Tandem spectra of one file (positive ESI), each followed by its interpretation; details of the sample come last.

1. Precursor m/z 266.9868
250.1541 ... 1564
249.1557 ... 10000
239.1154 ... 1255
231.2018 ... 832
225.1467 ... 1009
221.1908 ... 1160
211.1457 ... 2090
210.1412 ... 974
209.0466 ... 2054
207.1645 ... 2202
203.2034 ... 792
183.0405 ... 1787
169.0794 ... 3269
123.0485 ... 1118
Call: Reads as inorganic or metal-containing ion. A better scan would help confirm this. Eluted at 86.8 min.

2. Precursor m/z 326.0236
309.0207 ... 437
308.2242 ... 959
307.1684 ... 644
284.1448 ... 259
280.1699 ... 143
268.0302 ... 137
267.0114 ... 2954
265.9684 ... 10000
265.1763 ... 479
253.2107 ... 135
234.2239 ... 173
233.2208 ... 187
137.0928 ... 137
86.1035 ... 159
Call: Reads as inorganic or metal-containing ion. A better scan would help confirm this. Eluted at 86.8 min.

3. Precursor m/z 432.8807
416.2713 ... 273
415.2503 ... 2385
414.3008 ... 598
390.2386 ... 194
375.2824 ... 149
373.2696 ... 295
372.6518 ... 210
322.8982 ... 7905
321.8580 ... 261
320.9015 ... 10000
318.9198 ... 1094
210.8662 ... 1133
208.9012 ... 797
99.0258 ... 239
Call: Tentative composition C15H7BrNaO5S2+. Eluted at 86.9 min.

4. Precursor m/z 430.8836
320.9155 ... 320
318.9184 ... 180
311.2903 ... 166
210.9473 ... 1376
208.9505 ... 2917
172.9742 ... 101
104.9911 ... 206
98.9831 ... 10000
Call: Reads as inorganic or metal-containing ion. Eluted at 87.1 min.

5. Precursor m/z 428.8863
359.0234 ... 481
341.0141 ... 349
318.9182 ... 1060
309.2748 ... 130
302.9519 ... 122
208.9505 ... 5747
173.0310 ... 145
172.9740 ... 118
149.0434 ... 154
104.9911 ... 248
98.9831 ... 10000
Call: Reads as inorganic or metal-containing ion. Eluted at 87.1 min.

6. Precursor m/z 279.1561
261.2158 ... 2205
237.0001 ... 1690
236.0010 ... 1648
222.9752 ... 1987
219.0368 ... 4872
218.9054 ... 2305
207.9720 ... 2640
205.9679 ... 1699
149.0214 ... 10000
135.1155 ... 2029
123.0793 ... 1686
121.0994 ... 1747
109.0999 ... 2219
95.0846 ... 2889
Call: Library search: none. No formula scored well. Small ions: 95.0846 C7H11+. Eluted at 87.2 min.

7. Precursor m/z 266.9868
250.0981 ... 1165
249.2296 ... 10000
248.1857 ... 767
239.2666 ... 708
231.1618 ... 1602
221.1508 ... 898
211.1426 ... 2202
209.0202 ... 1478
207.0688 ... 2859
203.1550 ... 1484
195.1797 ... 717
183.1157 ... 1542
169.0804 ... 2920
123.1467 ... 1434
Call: Reads as inorganic or metal-containing ion. A better scan would help confirm this. Eluted at 87.8 min.

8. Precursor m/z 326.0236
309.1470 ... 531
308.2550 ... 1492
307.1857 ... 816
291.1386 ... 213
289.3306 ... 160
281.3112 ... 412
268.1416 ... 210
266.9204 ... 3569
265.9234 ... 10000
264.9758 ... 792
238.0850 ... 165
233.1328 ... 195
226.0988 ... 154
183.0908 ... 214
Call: Reads as inorganic or metal-containing ion. A better scan would help confirm this. Eluted at 87.8 min.

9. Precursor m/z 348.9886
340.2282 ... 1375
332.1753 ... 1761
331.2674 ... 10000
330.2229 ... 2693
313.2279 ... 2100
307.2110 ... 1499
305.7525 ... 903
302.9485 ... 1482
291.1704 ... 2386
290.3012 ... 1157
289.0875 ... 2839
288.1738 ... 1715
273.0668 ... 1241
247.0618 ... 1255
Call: Reads as inorganic or metal-containing ion. A better scan would help confirm this. Eluted at 88.0 min.

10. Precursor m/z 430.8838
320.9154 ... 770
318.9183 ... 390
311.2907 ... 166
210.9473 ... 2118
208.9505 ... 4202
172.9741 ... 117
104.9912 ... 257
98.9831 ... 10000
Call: Reads as inorganic or metal-containing ion. Eluted at 88.1 min.

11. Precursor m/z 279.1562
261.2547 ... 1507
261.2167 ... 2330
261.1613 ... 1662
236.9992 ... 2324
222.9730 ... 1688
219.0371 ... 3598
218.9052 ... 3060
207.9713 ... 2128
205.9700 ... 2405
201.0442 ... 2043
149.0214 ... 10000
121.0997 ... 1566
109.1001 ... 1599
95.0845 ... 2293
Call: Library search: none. No formula scored well. Eluted at 88.2 min.

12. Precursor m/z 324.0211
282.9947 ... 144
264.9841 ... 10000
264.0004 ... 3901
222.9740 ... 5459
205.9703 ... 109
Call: Reads as inorganic or metal-containing ion. A better scan would help confirm this. Eluted at 88.4 min.

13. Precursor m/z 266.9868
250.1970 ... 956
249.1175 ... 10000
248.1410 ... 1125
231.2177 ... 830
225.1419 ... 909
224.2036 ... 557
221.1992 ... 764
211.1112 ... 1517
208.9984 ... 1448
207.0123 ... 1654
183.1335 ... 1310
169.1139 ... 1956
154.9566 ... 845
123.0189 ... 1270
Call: Reads as inorganic or metal-containing ion. A better scan would help confirm this. Eluted at 88.8 min.

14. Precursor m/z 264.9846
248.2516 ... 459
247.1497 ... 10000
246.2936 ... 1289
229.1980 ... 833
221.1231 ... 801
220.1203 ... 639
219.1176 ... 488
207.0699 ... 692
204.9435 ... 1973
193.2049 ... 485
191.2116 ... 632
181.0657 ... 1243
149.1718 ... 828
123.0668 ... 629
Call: Reads as inorganic or metal-containing ion. A better scan would help confirm this. Eluted at 88.9 min.

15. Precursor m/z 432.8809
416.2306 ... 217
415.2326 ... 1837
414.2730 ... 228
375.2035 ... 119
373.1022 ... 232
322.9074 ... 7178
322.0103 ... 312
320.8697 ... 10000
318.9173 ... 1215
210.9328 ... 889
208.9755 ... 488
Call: Reads as inorganic or metal-containing ion. Eluted at 88.9 min.

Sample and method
Species: Homo sapiens
MS platform: LTQ Orbitrap Velos
Sample metadata: treatment: pandemic H1N1 influenza virus (Cal04); extract: MPLEx chloroform/methanol, organic phase (lipids); strain: Calu-3; method: lipidomics LC-MS/MS, positive mode, C18 column, LTQ Orbitrap Velos; material: cultured lung cells, lipid extract; time: 24 h
Study: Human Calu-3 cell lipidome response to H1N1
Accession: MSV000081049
